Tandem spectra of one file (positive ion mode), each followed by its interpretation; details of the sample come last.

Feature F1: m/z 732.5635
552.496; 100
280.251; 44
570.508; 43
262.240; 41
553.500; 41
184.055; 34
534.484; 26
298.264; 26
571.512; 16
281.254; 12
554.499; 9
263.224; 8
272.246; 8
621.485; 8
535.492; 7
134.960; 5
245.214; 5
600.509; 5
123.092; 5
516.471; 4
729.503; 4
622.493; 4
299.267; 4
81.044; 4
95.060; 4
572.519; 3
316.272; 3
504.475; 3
Best ion formula, uncertain: C40H78NO10+. Another ion of the same compound would help confirm this. Confidence 0.57. RT = 6.7 min.
Peak assignments: 298.264 = C22H34+• | 552.496 = C34H66NO4+ loss of C6H12O6 | 570.508 = C34H68NO5+ loss of C6H10O5

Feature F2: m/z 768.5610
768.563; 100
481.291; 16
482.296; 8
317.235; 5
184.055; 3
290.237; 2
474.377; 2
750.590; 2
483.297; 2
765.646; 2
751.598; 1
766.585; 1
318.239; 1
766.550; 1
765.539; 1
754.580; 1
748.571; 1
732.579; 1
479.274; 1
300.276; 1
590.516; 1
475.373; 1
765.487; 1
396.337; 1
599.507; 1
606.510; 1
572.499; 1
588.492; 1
Best ion formula, uncertain: C43H78NO10+. A better scan would help confirm this. Confidence 0.72. RT = 6.5 min.
Peak assignments: 317.235 = C20H31NO2+• | 474.377 = C26H52NO6+ | 482.296 = C22H44NO10+ | 768.563 = precursor

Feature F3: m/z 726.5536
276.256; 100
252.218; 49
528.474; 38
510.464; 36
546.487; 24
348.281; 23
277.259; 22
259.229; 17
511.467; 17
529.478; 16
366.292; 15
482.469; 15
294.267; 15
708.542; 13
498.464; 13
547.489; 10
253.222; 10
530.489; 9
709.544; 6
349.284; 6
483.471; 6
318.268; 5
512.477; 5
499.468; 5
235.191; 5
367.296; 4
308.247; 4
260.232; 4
Best ion formula, uncertain: C41H76NO9+. Confidence 0.54. RT = 6.9 min.
Peak assignments: 235.191 = C12H27O4+ | 259.229 = C18H29N+• | 348.281 = C26H36+• | 366.292 = C26H38O+• | 546.487 = C35H64NO3+ loss of C6H12O6 | 708.542 = C41H74NO8+ loss of H2O

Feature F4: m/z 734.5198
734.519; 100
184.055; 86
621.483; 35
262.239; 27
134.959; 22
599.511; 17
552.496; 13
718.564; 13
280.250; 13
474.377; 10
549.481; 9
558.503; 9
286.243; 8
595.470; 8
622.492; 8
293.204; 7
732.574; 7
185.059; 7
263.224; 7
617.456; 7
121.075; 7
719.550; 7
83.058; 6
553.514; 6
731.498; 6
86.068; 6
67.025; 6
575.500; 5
Best ion formula, uncertain: C40H73NNaO9+. Another ion of the same compound would help confirm this. RT = 6.8 min

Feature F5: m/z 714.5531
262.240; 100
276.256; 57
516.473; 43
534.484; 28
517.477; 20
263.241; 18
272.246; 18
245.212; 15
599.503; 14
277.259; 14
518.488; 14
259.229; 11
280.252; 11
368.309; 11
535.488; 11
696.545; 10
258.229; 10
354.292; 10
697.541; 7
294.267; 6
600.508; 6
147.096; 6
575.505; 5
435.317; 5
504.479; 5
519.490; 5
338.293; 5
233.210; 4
Best ion formula, uncertain: C40H76NO9+. RT = 6.9 min

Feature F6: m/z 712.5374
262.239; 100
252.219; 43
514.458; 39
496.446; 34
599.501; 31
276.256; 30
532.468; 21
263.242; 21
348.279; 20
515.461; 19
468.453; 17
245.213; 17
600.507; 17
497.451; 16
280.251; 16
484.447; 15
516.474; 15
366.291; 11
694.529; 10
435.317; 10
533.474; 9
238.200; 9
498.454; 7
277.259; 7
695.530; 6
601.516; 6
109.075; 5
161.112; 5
Likely the lipid HexCer 34:3;O3 (C40H73NO9, [M+H]+). A better scan would help confirm this. Confidence 0.76. RT = 6.8 min.
Peak assignments: 245.213 = C17H27N+• | 262.239 = C14H32NO3+ | 366.291 = C26H38O+• | 599.501 = C39H67O4+ loss of CH7NO5 | 601.516 = C39H69O4+ loss of CH5NO5 | 694.529 = C40H72NO8+ loss of H2O

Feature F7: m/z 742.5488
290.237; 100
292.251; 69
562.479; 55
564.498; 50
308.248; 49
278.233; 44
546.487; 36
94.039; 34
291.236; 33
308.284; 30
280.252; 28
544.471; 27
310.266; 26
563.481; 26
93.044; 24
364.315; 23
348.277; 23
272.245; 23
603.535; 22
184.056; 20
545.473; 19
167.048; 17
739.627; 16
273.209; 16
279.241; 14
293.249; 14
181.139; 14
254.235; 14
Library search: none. Formula: undetermined. RT = 6.6 min

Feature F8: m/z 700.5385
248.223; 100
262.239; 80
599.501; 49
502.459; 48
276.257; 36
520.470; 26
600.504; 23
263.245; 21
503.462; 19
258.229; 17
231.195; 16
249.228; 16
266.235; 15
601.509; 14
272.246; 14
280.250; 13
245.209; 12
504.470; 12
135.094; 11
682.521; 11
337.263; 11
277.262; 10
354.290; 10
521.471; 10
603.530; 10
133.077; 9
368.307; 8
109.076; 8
A weak lead: HexCer 33:2;O3, C39H73NO9, [M+H]+. Confidence 0.63. RT = 6.7 min.
Peak assignments: 231.195 = C13H27O3+ | 248.223 = C13H30NO3+ | 262.239 = C14H32NO3+ | 337.263 = C20H35NO3+• | 504.470 = C37H60+• | 520.470 = C33H62NO3+ loss of C6H12O6 | 601.509 = C38H67NO4+•

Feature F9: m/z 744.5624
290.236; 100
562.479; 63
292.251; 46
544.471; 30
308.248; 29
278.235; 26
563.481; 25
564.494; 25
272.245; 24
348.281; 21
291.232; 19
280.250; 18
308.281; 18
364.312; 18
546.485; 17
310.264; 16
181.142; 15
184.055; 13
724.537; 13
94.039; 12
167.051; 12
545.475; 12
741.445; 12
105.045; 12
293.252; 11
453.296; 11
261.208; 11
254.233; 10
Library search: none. Formula: undetermined. Fragments with one fitting formula: 105.045 C6H5N2+. RT = 6.6 min

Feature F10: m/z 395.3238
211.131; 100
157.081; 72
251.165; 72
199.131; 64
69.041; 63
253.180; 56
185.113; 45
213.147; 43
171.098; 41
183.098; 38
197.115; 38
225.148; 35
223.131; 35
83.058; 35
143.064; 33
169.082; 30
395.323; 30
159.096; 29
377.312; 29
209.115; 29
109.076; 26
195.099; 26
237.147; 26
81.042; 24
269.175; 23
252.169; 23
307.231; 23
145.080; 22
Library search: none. Formula: undetermined. Precursor loses H2O to 377.312. Fragments with one fitting formula: 109.076 C6H9N2+. RT = 6.5 min

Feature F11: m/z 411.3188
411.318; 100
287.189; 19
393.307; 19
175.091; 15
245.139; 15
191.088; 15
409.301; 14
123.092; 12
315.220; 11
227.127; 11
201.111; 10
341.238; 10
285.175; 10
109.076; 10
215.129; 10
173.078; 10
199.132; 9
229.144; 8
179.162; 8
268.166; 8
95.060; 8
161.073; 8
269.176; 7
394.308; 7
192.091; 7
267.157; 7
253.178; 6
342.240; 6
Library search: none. Formula: undetermined. Precursor loses H2O to 393.307. Fragments with one fitting formula: 123.092 C7H11N2+, 109.076 C6H9N2+, 95.060 C5H7N2+. RT = 6.4 min

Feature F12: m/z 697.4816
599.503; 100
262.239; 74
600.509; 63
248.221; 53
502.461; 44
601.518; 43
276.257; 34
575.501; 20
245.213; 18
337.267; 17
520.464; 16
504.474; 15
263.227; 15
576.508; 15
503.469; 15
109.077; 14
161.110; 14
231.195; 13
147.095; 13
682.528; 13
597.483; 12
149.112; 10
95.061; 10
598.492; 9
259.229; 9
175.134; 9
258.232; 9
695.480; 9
C39H70O8P+; most likely C39H69O8P as [M+H]+. No structure assigned. Likely class: Glycerophospholipids. A better scan would help confirm this. Confidence 0.93. RT = 6.7 min.
Peak assignments: 175.134 = C9H19O3+ | 231.195 = C13H27O3+ | 503.469 = C30H63O5+ loss of C9H7O3P | 575.501 = C37H67O4+ loss of C2H3O4P | 599.503 = C39H67O4+ loss of H3PO4 | 600.509 = C39H68O4+• | 601.518 = C39H69O4+ loss of HO4P

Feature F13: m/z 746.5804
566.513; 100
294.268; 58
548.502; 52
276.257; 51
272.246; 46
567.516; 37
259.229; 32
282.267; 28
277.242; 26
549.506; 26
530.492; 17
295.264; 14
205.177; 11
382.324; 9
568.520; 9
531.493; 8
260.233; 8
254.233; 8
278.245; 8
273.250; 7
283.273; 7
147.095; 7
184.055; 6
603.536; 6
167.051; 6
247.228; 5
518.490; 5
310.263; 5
A weak lead: HexCer 35:1;O4, C41H79NO10, [M+H]+. Confidence 0.51. RT = 6.5 min.
Peak assignments: 259.229 = C18H29N+• | 295.264 = C19H35O2+ | 548.502 = C35H66NO3+ loss of C6H14O7 | 566.513 = C35H68NO4+ loss of C6H12O6 | 603.536 = C39H71O4+ loss of C2H9NO6

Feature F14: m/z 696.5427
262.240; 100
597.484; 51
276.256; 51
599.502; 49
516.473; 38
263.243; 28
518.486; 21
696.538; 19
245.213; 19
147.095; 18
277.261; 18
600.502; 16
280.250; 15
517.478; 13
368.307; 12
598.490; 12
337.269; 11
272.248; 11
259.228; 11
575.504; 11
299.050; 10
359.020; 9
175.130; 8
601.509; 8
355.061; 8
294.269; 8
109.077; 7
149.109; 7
Best ion formula, uncertain: C40H74NO8+. Another ion of the same compound would help confirm this. RT = 6.9 min

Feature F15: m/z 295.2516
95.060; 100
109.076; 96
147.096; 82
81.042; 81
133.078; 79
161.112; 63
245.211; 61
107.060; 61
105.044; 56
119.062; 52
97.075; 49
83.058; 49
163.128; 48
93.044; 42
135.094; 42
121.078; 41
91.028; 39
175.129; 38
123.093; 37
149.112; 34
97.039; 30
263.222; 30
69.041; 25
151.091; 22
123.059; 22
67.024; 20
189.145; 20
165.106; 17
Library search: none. Formula: undetermined. Fragments with one fitting formula: 95.060 C5H7N2+. RT = 6.6 min

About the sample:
Species named by the depositors: Several mushrooms species
Instrument: impact HD
Study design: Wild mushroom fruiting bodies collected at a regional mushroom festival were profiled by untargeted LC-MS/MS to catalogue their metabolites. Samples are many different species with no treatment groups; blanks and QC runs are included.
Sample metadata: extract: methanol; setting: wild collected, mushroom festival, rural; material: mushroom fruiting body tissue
Title: Mount Pisgah Mushrooms 2019 Samples
